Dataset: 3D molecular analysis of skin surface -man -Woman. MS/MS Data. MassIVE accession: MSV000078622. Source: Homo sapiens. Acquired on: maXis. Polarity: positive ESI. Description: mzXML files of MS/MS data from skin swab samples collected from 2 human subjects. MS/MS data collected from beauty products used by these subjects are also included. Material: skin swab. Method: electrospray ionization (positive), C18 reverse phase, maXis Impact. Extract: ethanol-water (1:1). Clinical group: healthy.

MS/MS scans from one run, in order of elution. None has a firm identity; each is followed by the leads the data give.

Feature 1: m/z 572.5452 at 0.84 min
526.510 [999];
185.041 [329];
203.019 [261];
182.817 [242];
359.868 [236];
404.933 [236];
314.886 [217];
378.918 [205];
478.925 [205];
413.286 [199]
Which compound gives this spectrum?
Likely inorganic or metal-containing ion. (p = 0.65)

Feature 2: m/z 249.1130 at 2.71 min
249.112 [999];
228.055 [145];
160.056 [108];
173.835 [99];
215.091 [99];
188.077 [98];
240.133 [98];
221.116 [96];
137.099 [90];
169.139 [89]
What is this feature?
Ion formula probably C14H17O4+. Possibly formed in the source.

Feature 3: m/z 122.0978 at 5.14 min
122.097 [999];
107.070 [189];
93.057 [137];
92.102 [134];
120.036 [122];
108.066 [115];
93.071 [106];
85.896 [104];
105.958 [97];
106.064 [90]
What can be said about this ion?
Ion formula probably C8H12N+. This scan alone may not settle the call.

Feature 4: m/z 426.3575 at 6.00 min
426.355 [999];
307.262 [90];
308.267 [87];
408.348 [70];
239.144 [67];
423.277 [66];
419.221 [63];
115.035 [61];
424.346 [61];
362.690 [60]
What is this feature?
Ion formula probably C25H48NO4+.

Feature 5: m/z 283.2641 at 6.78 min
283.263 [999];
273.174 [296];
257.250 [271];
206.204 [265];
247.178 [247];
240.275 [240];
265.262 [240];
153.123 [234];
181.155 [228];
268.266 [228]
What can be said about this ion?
Ion formula probably C18H35O2+. Another ion of the same compound would help confirm this. Much of the strong signal is not assigned to this ion.
